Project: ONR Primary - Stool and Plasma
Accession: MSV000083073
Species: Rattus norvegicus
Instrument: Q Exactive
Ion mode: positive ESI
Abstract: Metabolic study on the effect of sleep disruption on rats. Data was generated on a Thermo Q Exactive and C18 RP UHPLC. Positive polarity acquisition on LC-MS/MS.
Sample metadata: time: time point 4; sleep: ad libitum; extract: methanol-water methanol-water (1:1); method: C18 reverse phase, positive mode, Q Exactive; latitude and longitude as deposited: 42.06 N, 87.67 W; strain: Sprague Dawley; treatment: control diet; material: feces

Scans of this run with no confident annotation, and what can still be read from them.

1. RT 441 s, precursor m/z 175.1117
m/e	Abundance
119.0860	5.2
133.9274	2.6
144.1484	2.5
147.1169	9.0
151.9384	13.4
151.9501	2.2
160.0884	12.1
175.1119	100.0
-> Precursor loses CO to 147.1169. Composition C12H15O+; not identified further. (p = 0.99)

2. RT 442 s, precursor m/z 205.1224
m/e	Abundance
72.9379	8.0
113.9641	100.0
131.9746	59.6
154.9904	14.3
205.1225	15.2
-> Likely inorganic or metal-containing ion. (p = 0.80)

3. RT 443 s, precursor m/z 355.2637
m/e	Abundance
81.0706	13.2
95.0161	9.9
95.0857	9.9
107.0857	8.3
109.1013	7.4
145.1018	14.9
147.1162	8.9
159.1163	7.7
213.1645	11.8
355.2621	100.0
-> Likely formula C24H38O4 ([M+H-2H2O]+, ion C24H35O2+). (p = 0.76)

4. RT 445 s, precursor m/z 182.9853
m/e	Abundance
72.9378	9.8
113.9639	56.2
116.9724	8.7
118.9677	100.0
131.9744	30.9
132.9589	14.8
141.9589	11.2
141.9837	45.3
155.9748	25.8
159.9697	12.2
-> Likely inorganic or metal-containing ion. (p = 0.80)

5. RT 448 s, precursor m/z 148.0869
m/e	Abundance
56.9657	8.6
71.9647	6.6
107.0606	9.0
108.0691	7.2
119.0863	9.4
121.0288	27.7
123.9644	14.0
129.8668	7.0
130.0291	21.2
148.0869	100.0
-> Best ion formula, uncertain: C8H10N3+.

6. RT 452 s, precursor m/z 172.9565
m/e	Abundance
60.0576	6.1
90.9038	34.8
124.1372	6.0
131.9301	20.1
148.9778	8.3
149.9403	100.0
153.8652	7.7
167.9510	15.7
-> Likely inorganic or metal-containing ion. (p = 0.80)

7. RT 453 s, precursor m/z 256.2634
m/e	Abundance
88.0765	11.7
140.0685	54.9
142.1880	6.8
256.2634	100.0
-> Likely formula C16H33NO ([M+H]+, ion C16H34NO+).

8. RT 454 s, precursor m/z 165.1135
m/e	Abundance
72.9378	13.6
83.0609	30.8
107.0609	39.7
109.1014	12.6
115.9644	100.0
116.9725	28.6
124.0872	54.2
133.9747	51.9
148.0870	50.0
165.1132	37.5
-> Precursor loses NH3 to 148.0870. Best ion formula, uncertain: C8H13N4+.

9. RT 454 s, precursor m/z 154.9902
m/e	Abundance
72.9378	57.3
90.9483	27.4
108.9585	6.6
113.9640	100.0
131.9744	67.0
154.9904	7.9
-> Likely inorganic or metal-containing ion. (p = 0.80)

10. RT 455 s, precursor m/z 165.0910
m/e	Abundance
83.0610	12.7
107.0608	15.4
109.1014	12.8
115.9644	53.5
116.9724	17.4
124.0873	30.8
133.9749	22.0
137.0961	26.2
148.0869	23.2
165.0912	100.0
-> Precursor loses CO to 137.0961. Fragments: 137.0961 C9H13O+, 109.1014 C8H13+. Best ion formula, uncertain: C10H13O2+.

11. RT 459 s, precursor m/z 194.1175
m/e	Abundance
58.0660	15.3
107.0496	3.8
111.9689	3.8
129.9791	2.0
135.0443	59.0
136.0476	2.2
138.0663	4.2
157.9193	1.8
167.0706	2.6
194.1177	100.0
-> Precursor loses C3H9N to 135.0443. Fragments: 135.0443 C8H7O2+, 107.0496 C7H7O+, 58.0660 C3H8N+. [M]+ of C11H16NO2; best candidate, uncertain: (4-carboxyphenyl)methyl-trimethylazanium, C[N+](C)(C)Cc1ccc(C(=O)O)cc1. (p = 0.57).
Ranked candidates for C11H16NO2 [M]+: (4-carboxyphenyl)methyl-trimethylazanium, C[N+](C)(C)Cc1ccc(C(=O)O)cc1, p=57%; (3-carboxyphenyl)methyl-trimethylazanium, C[N+](C)(C)Cc1cccc(C(=O)O)c1, p=6%; other, p=37%

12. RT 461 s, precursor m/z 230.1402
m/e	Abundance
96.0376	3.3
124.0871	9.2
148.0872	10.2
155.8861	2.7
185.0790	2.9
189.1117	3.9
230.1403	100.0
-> Composition C12H16N5+; not identified further. A better scan would help confirm this. (p = 0.97)

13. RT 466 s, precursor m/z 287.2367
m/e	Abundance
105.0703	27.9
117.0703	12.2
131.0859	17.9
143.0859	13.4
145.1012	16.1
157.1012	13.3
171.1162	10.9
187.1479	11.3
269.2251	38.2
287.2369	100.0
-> Composition C20H31O+; not identified further. (p = 1.00)

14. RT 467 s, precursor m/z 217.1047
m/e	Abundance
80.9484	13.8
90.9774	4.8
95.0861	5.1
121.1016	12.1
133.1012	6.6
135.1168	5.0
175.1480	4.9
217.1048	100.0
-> Likely inorganic or metal-containing ion. A better scan would help confirm this. (p = 0.78)

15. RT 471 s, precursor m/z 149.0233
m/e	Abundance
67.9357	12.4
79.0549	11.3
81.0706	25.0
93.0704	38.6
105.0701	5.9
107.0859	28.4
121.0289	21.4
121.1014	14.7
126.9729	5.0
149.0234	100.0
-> Precursor loses CO to 121.0289. Composition C8H5O3+; not identified further.

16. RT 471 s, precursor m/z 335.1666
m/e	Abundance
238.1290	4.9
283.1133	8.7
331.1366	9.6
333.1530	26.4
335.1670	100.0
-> Likely iron adduct ion: FeC18H31O2+. A better scan would help confirm this. (p = 0.75)

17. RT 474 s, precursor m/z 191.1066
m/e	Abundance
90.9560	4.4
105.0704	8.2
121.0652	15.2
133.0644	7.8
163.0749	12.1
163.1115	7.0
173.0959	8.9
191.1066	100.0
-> Precursor loses H2O to 173.0959, CO to 163.1115, C2H4 to 163.0749. Likely formula C12H14O2 ([M+H]+, ion C12H15O2+). (p = 0.77).
Ranked candidates for C12H14O2 [M+H]+: 1-(4-methyl-2,3-dihydro-1-benzofuran-2-yl)propan-2-one, CC(=O)CC1Cc2c(C)cccc2O1, p=17%; 1-(2,5-dimethyl-2,3-dihydro-1-benzofuran-7-yl)ethanone, CC(=O)c1cc(C)cc2c1OC(C)C2, p=5%; CC1=CC=CC(C)(C(=O)C2CC2)C1=O, p=3%; other, p=75%

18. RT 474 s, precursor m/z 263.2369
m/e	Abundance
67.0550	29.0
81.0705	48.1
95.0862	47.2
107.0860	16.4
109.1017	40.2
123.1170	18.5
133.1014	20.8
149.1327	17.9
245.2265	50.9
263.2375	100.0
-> Precursor loses H2O to 245.2265. Composition C18H31O+; not identified further. Likely class: Fatty Acyls. (p = 1.00)

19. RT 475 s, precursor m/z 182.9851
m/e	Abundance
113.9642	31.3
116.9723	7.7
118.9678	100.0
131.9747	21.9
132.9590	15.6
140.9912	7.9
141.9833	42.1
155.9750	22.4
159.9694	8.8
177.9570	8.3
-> Likely inorganic or metal-containing ion. (p = 0.80)

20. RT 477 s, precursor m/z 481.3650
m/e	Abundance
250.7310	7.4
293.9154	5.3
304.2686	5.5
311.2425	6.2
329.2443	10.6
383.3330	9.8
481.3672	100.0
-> Best ion formula, uncertain: C30H50NaO3+. A better scan would help confirm this.

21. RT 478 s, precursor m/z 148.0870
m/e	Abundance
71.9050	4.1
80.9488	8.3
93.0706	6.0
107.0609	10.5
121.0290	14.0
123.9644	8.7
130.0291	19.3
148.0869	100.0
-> Best ion formula, uncertain: C8H10N3+. A better scan would help confirm this.

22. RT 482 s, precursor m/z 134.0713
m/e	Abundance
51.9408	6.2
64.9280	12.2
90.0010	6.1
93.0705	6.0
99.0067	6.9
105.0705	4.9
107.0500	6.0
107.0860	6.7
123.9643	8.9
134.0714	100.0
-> Composition C7H8N3+; not identified further. A better scan would help confirm this.

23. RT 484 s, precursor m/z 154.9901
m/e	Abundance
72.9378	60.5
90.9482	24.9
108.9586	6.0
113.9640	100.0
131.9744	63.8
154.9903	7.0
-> Likely inorganic or metal-containing ion. (p = 0.80)

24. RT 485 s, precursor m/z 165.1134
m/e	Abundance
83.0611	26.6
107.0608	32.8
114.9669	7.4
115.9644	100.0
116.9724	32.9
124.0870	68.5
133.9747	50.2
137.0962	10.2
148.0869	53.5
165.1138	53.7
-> Precursor loses NH3 to 148.0869. Fragment formulas: 148.0869 C8H10N3+, 124.0870 C6H10N3+, 107.0608 C6H7N2+. Best ion formula, uncertain: C8H13N4+.

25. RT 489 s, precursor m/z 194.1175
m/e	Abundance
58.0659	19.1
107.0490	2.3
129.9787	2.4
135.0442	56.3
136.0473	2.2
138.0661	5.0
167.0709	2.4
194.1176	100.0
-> Precursor loses C3H9N to 135.0442. Fragment formulas: 135.0442 C8H7O2+, 58.0659 C3H8N+. [M]+ of C11H16NO2; best candidate, uncertain: (4-carboxyphenyl)methyl-trimethylazanium, C[N+](C)(C)Cc1ccc(C(=O)O)cc1. (p = 0.57).
Ranked candidates for C11H16NO2 [M]+: (4-carboxyphenyl)methyl-trimethylazanium, C[N+](C)(C)Cc1ccc(C(=O)O)cc1, p=57%; (3-carboxyphenyl)methyl-trimethylazanium, C[N+](C)(C)Cc1cccc(C(=O)O)c1, p=6%; other, p=37%

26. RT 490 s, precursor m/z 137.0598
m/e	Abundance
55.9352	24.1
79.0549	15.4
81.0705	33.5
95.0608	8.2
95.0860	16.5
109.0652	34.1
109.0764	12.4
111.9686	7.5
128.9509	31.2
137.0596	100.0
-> Precursor loses CO to 109.0652. Composition C8H9O2+; not identified further.

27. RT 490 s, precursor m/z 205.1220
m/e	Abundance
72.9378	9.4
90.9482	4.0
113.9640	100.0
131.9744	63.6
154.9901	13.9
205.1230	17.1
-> Likely inorganic or metal-containing ion. (p = 0.80)

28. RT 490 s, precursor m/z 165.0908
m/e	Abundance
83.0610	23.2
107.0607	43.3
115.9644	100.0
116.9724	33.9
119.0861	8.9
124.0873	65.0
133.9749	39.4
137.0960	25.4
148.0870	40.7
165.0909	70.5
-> Precursor loses CO to 137.0960. Assigned ions: 137.0960 C9H13O+, 119.0861 C9H11+. Best ion formula, uncertain: C10H13O2+.

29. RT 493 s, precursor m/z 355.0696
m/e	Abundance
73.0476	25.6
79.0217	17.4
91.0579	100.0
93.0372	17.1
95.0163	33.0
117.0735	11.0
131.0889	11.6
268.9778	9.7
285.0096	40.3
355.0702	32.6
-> Likely siloxane background ion. A better scan would help confirm this. (p = 0.93)

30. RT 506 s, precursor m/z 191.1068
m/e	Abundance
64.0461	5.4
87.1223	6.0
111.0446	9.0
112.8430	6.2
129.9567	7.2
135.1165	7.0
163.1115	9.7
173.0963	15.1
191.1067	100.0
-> Precursor loses H2O to 173.0963, CO to 163.1115. Fragment formulas: 173.0963 C12H13O+, 163.1115 C11H15O+, 111.0446 C6H7O2+. Likely formula C12H14O2 ([M+H]+, ion C12H15O2+). (p = 0.78).
Ranked candidates for C12H14O2 [M+H]+: Butylphthalide, CCCCC1OC(=O)c2ccccc21, p=15%; 3,8a-dimethyl-5,8-dihydro-4aH-naphthalene-1,4-dione, CC1=CC(=O)C2(C)CC=CCC2C1=O, p=4%; O=CC1=CC2CCCC2C2CC12C=O, p=4%; other, p=77%
